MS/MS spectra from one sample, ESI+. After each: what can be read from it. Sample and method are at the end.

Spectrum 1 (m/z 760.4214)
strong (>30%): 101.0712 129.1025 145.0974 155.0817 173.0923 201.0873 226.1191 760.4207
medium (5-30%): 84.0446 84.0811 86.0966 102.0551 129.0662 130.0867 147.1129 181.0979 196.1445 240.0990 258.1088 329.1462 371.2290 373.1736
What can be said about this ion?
Likely formula C32H57N9O12 ([M+H]+, ion C32H58N9O12+). Retention 0.4 min.
Fragment ions: 760.4207: precursor | 258.1088: C10H16N3O5+ | 226.1191: C10H16N3O3+ | 201.0873: C8H13N2O4+ | 196.1445: C10H18N3O+ | 181.0979: C9H13N2O2+ | 173.0923: C7H13N2O3+ | 155.0817: C7H11N2O2+ | 147.1129: C6H15N2O2+ | 145.0974: C6H13N2O2+ | 130.0867: C6H12NO2+ | 129.1025: C6H13N2O+ | 129.0662: C5H9N2O2+ | 102.0551: C4H8NO2+ | 101.0712: C4H9N2O+ | 86.0966: C5H12N+ | 84.0811: C5H10N+ | 84.0446: C4H6NO+

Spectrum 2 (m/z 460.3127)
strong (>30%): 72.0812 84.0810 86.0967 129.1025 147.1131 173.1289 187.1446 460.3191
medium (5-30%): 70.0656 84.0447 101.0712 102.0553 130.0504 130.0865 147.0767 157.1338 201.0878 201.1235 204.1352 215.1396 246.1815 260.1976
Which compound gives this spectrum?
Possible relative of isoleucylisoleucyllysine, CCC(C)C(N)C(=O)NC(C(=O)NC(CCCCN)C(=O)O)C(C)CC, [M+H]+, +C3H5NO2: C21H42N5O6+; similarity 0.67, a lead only. Tentative formulas, best first: C21H42N5O6+ (score 0.18, explains 100%). Low-mass fragments fit 173.1289 C8H17N2O2+, 157.1338 C8H17N2O+, 147.1131 C6H15N2O2+, 147.0767 C5H11N2O3+, 130.0865 C6H12NO2+, 130.0504 C5H8NO3+, 129.1025 C6H13N2O+, 102.0553 C4H8NO2+, 101.0712 C4H9N2O+, 86.0967 C5H12N+, 84.0810 C5H10N+, 84.0447 C4H6NO+, 72.0812 C4H10N+, 70.0656 C4H8N+. Commonly read as 86.0967 (leucine or isoleucine immonium), 84.0810 (lysine or pipecolate immonium), 84.0447 (glutamate or glutamine fragment), though other structures fit. Retention 0.5 min.

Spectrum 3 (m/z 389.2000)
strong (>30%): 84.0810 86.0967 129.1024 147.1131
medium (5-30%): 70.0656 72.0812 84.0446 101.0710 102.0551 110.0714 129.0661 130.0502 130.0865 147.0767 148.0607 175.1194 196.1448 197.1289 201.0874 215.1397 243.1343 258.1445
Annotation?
Low-mass fragments fit 147.1131 C6H15N2O2+, 147.0767 C5H11N2O3+, 130.0865 C6H12NO2+, 130.0502 C5H8NO3+, 129.1024 C6H13N2O+, 129.0661 C5H9N2O2+, 110.0714 C5H8N3+, 102.0551 C4H8NO2+, 101.0710 C4H9N2O+, 86.0967 C5H12N+, 84.0810 C5H10N+, 84.0446 C4H6NO+, 72.0812 C4H10N+, 70.0656 C4H8N+. Commonly read as 110.0714 (histidine immonium), 86.0967 (leucine or isoleucine immonium), 84.0810 (lysine or pipecolate immonium), though other structures fit. Retention 0.5 min.

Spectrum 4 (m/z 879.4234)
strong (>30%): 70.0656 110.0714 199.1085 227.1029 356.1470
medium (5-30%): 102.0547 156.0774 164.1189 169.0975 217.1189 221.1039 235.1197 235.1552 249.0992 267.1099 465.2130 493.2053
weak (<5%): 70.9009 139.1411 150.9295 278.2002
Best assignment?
Likely formula C38H58N10O14 ([M+H]+, ion C38H59N10O14+). Retention 0.5 min.
Fragment ions: 249.0992: C11H13N4O3+ | 235.1197: C11H15N4O2+ | 227.1029: C10H15N2O4+ | 221.1039: C10H13N4O2+ | 217.1189: C9H17N2O4+ | 199.1085: C9H15N2O3+ | 169.0975: C8H13N2O2+ | 164.1189: C9H14N3+ | 156.0774: C6H10N3O2+ | 110.0714: C5H8N3+ | 102.0547: C4H8NO2+ | 70.0656: C4H8N+
Structure candidates for C38H58N10O14 [M+H]+, most likely first: CC(NC(=O)C(N)C(C)C)C(=O)N1CCCC1C(=O)NC(CCC(=O)O)C(=O)NC(CCC(=O)O)C(=O)NC(Cc1cnc[nH]1)C(=O)N1CCCC1C(=O)NC(C(=O)O)C(C)O (22%) | not listed (78%)

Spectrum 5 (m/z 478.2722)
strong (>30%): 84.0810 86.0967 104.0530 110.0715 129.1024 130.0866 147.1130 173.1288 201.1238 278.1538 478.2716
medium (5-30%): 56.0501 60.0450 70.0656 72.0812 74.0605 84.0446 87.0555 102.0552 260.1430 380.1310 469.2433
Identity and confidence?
Likely formula C20H39N5O6S ([M+H]+, ion C20H40N5O6S+). Class: Polypeptides. Retention 0.5 min.
Fragment ions: 478.2716: precursor | 278.1538: C11H24N3O3S+ | 201.1238: C9H17N2O3+ | 173.1288: C8H17N2O2+ | 147.1130: C6H15N2O2+ | 130.0866: C6H12NO2+ | 129.1024: C6H13N2O+ | 110.0715: C5H8N3+ | 104.0530: C4H10NS+ | 102.0552: C4H8NO2+ | 87.0555: C3H7N2O+ | 86.0967: C5H12N+ | 84.0810: C5H10N+ | 84.0446: C4H6NO+ | 74.0605: C3H8NO+ | 72.0812: C4H10N+ | 70.0656: C4H8N+ | 60.0450: C2H6NO+ | 56.0501: C3H6N+
Structure candidates for C20H39N5O6S [M+H]+, most likely first: CCC(C)C(NC(=O)C(N)CO)C(=O)NC(CCSC)C(=O)NC(CCCCN)C(=O)O (in silico) (6%) | CSCCC(NC(=O)C(CC(C)C)NC(=O)C(N)CO)C(=O)NC(CCCCN)C(=O)O (in silico) (4%) | not listed (90%)

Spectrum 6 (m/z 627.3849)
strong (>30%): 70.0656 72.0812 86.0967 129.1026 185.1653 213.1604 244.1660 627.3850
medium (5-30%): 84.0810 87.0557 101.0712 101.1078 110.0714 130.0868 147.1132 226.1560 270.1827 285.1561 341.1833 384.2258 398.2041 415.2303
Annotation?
Likely formula C28H50N8O8 ([M+H]+, ion C28H51N8O8+). Retention 0.5 min.
Fragment ions: 627.3850: precursor | 415.2303: C17H31N6O6+ | 398.2041: C17H28N5O6+ | 384.2258: C17H30N5O5+ | 244.1660: C11H22N3O3+ | 226.1560: C11H20N3O2+ | 213.1604: C11H21N2O2+ | 185.1653: C10H21N2O+ | 147.1132: C6H15N2O2+ | 130.0868: C6H12NO2+ | 129.1026: C6H13N2O+ | 110.0714: C5H8N3+ | 101.1078: C5H13N2+ | 101.0712: C4H9N2O+ | 87.0557: C3H7N2O+ | 86.0967: C5H12N+ | 84.0810: C5H10N+ | 72.0812: C4H10N+ | 70.0656: C4H8N+

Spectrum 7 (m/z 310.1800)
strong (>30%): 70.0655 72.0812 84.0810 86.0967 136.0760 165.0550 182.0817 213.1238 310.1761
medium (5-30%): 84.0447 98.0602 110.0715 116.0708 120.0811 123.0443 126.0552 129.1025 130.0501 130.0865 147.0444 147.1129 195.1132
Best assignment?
Tentative composition C20H24NO2+. The call may need more than this one scan. Retention 0.5 min.
Fragment ions: 147.0444: C9H7O2+ | 136.0760: C8H10NO+ | 130.0865: C6H12NO2+ | 126.0552: C6H8NO2+ | 123.0443: C7H7O2+ | 120.0811: C8H10N+ | 116.0708: C5H10NO2+ | 98.0602: C5H8NO+ | 86.0967: C5H12N+ | 84.0810: C5H10N+ | 84.0447: C4H6NO+ | 72.0812: C4H10N+ | 70.0655: C4H8N+

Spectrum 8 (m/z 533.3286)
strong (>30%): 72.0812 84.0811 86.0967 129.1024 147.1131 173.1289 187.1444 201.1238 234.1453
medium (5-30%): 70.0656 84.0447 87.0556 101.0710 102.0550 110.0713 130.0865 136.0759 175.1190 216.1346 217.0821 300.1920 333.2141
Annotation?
Tentative formulas, best first: C23H45N6O8+ (score 0.08, explains 100%). Low-mass fragments fit 173.1289 C8H17N2O2+, 147.1131 C6H15N2O2+, 136.0759 C8H10NO+, 130.0865 C6H12NO2+, 129.1024 C6H13N2O+, 110.0713 C5H8N3+, 102.0550 C4H8NO2+, 101.0710 C4H9N2O+, 87.0556 C3H7N2O+, 86.0967 C5H12N+, 84.0811 C5H10N+, 84.0447 C4H6NO+, 72.0812 C4H10N+, 70.0656 C4H8N+. Commonly read as 86.0967 (leucine or isoleucine immonium), 84.0811 (lysine or pipecolate immonium), 70.0656 (proline immonium), though other structures fit. Retention 0.5 min.

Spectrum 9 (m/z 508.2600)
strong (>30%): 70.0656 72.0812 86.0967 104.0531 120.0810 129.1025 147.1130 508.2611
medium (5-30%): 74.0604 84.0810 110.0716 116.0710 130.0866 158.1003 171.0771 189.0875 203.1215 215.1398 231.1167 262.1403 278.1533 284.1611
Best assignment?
Likely formula C20H37N5O10 ([M+H]+, ion C20H38N5O10+). This scan alone may not settle the call. Retention 0.5 min.
Fragment ions: 508.2611: precursor | 284.1611: C13H22N3O4+ | 262.1403: C10H20N3O5+ | 215.1398: C10H19N2O3+ | 189.0875: C7H13N2O4+ | 171.0771: C7H11N2O3+ | 147.1130: C6H15N2O2+ | 130.0866: C6H12NO2+ | 129.1025: C6H13N2O+ | 120.0810: C8H10N+ | 116.0710: C5H10NO2+ | 110.0716: C5H8N3+ | 86.0967: C5H12N+ | 84.0810: C5H10N+ | 74.0604: C3H8NO+ | 72.0812: C4H10N+ | 70.0656: C4H8N+

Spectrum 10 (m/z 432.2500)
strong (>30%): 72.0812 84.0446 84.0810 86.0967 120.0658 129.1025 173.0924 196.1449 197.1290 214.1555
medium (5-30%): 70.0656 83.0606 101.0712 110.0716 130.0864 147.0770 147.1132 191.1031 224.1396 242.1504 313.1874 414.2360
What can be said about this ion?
Tentative formulas, best first: C23H34N3O5+ (score 0.70, explains 96%). If right, neutral C23H33N3O5, [M+H]+. Assuming C23H34N3O5+: fragment formulas: 242.1504 C11H20N3O3+, 224.1396 C11H18N3O2+, 214.1555 C10H20N3O2+, 197.1290 C10H17N2O2+, 196.1449 C10H18N3O+, 191.1031 C7H15N2O4+, 173.0924 C7H13N2O3+, 147.1132 C6H15N2O2+, 147.0770 C5H11N2O3+, 130.0864 C6H12NO2+, 129.1025 C6H13N2O+, 120.0658 C4H10NO3+, 110.0716 C5H8N3+, 101.0712 C4H9N2O+, 86.0967 C5H12N+, 84.0810 C5H10N+, 84.0446 C4H6NO+, 83.0606 C4H7N2+, 72.0812 C4H10N+, 70.0656 C4H8N+. Retention 0.5 min.

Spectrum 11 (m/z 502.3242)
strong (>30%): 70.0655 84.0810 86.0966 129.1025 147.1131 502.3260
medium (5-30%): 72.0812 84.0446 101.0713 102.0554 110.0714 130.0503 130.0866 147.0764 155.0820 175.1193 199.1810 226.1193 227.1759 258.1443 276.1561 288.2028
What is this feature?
Likely formula C23H43N5O7 ([M+H]+, ion C23H44N5O7+). Retention 0.5 min.
Fragment ions: 502.3260: precursor | 288.2028: C12H26N5O3+ | 276.1561: C11H22N3O5+ | 258.1443: C11H20N3O4+ | 227.1759: C12H23N2O2+ | 226.1193: C10H16N3O3+ | 199.1810: C11H23N2O+ | 175.1193: C6H15N4O2+ | 155.0820: C7H11N2O2+ | 147.1131: C6H15N2O2+ | 147.0764: C5H11N2O3+ | 130.0866: C6H12NO2+ | 130.0503: C5H8NO3+ | 129.1025: C6H13N2O+ | 110.0714: C5H8N3+ | 102.0554: C4H8NO2+ | 101.0713: C4H9N2O+ | 86.0966: C5H12N+ | 84.0810: C5H10N+ | 84.0446: C4H6NO+ | 72.0812: C4H10N+ | 70.0655: C4H8N+

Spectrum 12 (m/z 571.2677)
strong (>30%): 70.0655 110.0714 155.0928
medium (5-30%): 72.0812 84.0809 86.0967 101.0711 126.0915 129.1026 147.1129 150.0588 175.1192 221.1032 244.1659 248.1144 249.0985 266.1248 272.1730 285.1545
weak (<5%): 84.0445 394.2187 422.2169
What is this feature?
[M+H]+ of C23H38N8O7S; probably CSCCC(NC(=O)C(NC(=O)CNC(=O)C(CCC(N)=O)NC(=O)C(N)Cc1cnc[nH]1)C(C)C)C(=O)O or a near isomer. Retention 0.5 min.
Fragment ions: 272.1730: C11H22N5O3+ | 249.0985: C11H13N4O3+ | 244.1659: C11H22N3O3+ | 175.1192: C6H15N4O2+ | 155.0928: C6H11N4O+ | 150.0588: C5H12NO2S+ | 147.1129: C6H15N2O2+ | 129.1026: C6H13N2O+ | 126.0915: C7H12NO+ | 110.0714: C5H8N3+ | 101.0711: C4H9N2O+ | 86.0967: C5H12N+ | 84.0809: C5H10N+ | 84.0445: C4H6NO+ | 72.0812: C4H10N+ | 70.0655: C4H8N+
Structure candidates for C23H38N8O7S [M+H]+, most likely first: CSCCC(NC(=O)C(NC(=O)CNC(=O)C(CCC(N)=O)NC(=O)C(N)Cc1cnc[nH]1)C(C)C)C(=O)O (71%) | not listed (29%)

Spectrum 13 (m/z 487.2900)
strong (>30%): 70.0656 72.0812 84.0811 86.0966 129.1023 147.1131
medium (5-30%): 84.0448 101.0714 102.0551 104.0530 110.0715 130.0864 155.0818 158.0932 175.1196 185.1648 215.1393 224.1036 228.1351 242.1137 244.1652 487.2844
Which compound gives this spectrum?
Tentative composition C21H39N6O7+. Retention 0.6 min.
Fragment ions: 487.2844: precursor | 244.1652: C11H22N3O3+ | 242.1137: C10H16N3O4+ | 228.1351: C10H18N3O3+ | 224.1036: C10H14N3O3+ | 215.1393: C10H19N2O3+ | 185.1648: C10H21N2O+ | 175.1196: C6H15N4O2+ | 158.0932: C6H12N3O2+ | 155.0818: C7H11N2O2+ | 147.1131: C6H15N2O2+ | 130.0864: C6H12NO2+ | 129.1023: C6H13N2O+ | 110.0715: C5H8N3+ | 102.0551: C4H8NO2+ | 101.0714: C4H9N2O+ | 86.0966: C5H12N+ | 84.0811: C5H10N+ | 84.0448: C4H6NO+ | 72.0812: C4H10N+ | 70.0656: C4H8N+

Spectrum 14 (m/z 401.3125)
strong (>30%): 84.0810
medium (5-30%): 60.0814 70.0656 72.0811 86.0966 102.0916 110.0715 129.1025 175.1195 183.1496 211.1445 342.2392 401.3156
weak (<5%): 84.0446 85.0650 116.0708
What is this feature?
Tentative composition C20H41N4O4+. Retention 0.6 min.
Fragment ions: 401.3156: precursor | 342.2392: C17H32N3O4+ | 211.1445: C11H19N2O2+ | 183.1496: C10H19N2O+ | 175.1195: C6H15N4O2+ | 129.1025: C6H13N2O+ | 116.0708: C5H10NO2+ | 110.0715: C5H8N3+ | 102.0916: C5H12NO+ | 86.0966: C5H12N+ | 85.0650: C5H9O+ | 84.0810: C5H10N+ | 84.0446: C4H6NO+ | 72.0811: C4H10N+ | 70.0656: C4H8N+ | 60.0814: C3H10N+

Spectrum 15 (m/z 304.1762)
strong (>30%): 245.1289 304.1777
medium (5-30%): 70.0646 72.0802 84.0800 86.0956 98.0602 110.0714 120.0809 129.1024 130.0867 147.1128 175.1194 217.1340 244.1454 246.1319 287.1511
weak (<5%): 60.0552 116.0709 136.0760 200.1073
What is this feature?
[M+H]+ of C15H21N5O2; probably N=C(N)NCCCC1NC(=O)C(Cc2ccccc2)NC1=O or a near isomer. Retention 0.6 min.
Fragment ions: 304.1777: precursor | 287.1511: C15H19N4O2+ | 245.1289: C14H17N2O2+ | 244.1454: C14H18N3O+ | 217.1340: C13H17N2O+ | 200.1073: C13H14NO+ | 175.1194: C6H15N4O2+ | 147.1128: C6H15N2O2+ | 136.0760: C8H10NO+ | 130.0867: C6H12NO2+ | 129.1024: C6H13N2O+ | 120.0809: C8H10N+ | 116.0709: C5H10NO2+ | 110.0714: C5H8N3+ | 98.0602: C5H8NO+ | 86.0956: C5H12N+ | 84.0800: C5H10N+ | 72.0802: C4H10N+ | 70.0646: C4H8N+
Structure candidates for C15H21N5O2 [M+H]+, most likely first: N=C(N)NCCCC1NC(=O)C(Cc2ccccc2)NC1=O (74%) | not listed (26%)

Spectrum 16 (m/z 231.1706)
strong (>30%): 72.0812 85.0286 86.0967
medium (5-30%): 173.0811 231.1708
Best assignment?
[M+H]+ of C11H22N2O3; a weak lead is ValylIsoleucine, CCC(C)C(NC(=O)C(N)C(C)C)C(=O)O or something close to it. Retention 0.7 min.
Fragment ions: 231.1708: precursor | 86.0967: C5H12N+ | 85.0286: C4H5O2+ | 72.0812: C4H10N+

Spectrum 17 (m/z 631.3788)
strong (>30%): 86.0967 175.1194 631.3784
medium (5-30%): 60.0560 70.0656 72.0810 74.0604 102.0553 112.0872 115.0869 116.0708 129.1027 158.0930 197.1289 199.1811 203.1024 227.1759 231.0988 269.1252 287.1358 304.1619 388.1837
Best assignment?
Likely formula C27H50N8O9 ([M+H]+, ion C27H51N8O9+). Class: Polypeptides. Retention 0.7 min.
Fragment ions: 631.3784: precursor | 388.1837: C15H26N5O7+ | 304.1619: C11H22N5O5+ | 227.1759: C12H23N2O2+ | 203.1024: C8H15N2O4+ | 199.1811: C11H23N2O+ | 197.1289: C10H17N2O2+ | 175.1194: C6H15N4O2+ | 158.0930: C6H12N3O2+ | 129.1027: C6H13N2O+ | 116.0708: C5H10NO2+ | 115.0869: C5H11N2O+ | 112.0872: C5H10N3+ | 102.0553: C4H8NO2+ | 86.0967: C5H12N+ | 74.0604: C3H8NO+ | 72.0810: C4H10N+ | 70.0656: C4H8N+

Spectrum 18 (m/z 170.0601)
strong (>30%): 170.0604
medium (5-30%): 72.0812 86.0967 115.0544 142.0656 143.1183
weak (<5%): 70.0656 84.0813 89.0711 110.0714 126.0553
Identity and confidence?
Ion formula C11H8NO+; adduct and structure open. Retention 0.7 min.

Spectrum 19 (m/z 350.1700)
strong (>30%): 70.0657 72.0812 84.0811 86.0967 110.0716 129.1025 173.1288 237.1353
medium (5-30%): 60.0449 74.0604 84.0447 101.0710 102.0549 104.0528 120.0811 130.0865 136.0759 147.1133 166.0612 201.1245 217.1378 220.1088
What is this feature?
Low-mass fragments fit 173.1288 C8H17N2O2+, 147.1133 C6H15N2O2+, 136.0759 C8H10NO+, 130.0865 C6H12NO2+, 129.1025 C6H13N2O+, 120.0811 C8H10N+, 110.0716 C5H8N3+, 102.0549 C4H8NO2+, 101.0710 C4H9N2O+, 86.0967 C5H12N+, 84.0811 C5H10N+, 84.0447 C4H6NO+, 74.0604 C3H8NO+, 72.0812 C4H10N+, 70.0657 C4H8N+, 60.0449 C2H6NO+. Commonly read as 136.0759 (tyrosine immonium), 120.0811 (phenylalanine immonium), 110.0716 (histidine immonium), though other structures fit. Retention 0.7 min.

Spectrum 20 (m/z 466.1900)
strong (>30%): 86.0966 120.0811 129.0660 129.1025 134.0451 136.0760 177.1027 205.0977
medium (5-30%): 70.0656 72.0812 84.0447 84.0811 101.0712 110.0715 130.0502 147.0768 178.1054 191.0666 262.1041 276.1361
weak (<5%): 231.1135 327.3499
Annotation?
Low-mass fragments fit 147.0768 C5H11N2O3+, 136.0760 C8H10NO+, 130.0502 C5H8NO3+, 129.1025 C6H13N2O+, 129.0660 C5H9N2O2+, 120.0811 C8H10N+, 110.0715 C5H8N3+, 101.0712 C4H9N2O+, 86.0966 C5H12N+, 84.0811 C5H10N+, 84.0447 C4H6NO+, 72.0812 C4H10N+, 70.0656 C4H8N+. Commonly read as 136.0760 (tyrosine immonium), 120.0811 (phenylalanine immonium), 110.0715 (histidine immonium), though other structures fit. Retention 0.7 min.

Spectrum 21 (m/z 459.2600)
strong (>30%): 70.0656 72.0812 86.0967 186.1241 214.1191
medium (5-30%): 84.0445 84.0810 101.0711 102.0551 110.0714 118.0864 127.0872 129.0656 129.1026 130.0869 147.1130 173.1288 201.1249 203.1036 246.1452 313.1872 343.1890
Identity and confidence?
Tentative composition C24H35N4O5+. The call may need more than this one scan. Retention 0.7 min.
Fragment ions: 343.1890: C19H25N3O3+• | 313.1872: C14H25N4O4+ | 246.1452: C10H20N3O4+ | 214.1191: C9H16N3O3+ | 203.1036: C8H15N2O4+ | 186.1241: C8H16N3O2+ | 173.1288: C8H17N2O2+ | 147.1130: C6H15N2O2+ | 130.0869: C6H12NO2+ | 129.1026: C6H13N2O+ | 129.0656: C5H9N2O2+ | 127.0872: C6H11N2O+ | 118.0864: C5H12NO2+ | 110.0714: C5H8N3+ | 102.0551: C4H8NO2+ | 101.0711: C4H9N2O+ | 86.0967: C5H12N+ | 84.0810: C5H10N+ | 84.0445: C4H6NO+ | 72.0812: C4H10N+ | 70.0656: C4H8N+
Structure candidates for C24H34N4O5 [M+H]+, most likely first: CC(C)C(N)C(=O)N1CCCC1C(=O)N1CCCC1C(=O)NC(Cc1ccccc1)C(=O)O (in silico) (16%) | not listed (84%)

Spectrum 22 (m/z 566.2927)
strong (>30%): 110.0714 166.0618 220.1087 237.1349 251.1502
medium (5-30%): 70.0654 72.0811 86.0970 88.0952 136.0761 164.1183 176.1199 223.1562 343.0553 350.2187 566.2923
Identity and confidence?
Tentative composition C25H40N7O8+. Retention 0.7 min.
Fragment ions: 566.2923: precursor | 237.1349: C11H17N4O2+ | 223.1562: C11H19N4O+ | 220.1087: C11H14N3O2+ | 166.0618: C7H8N3O2+ | 164.1183: C9H14N3+ | 136.0761: C8H10NO+ | 110.0714: C5H8N3+ | 86.0970: C5H12N+ | 72.0811: C4H10N+ | 70.0654: C4H8N+

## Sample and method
Species: Mus musculus
Mass spectrometer: Q Exactive
Study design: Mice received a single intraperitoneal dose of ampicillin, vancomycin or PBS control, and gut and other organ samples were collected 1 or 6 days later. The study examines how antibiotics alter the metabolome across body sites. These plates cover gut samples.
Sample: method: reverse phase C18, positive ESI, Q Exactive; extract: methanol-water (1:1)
Dataset: ABX 3D Mouse Plates 1-16
Repository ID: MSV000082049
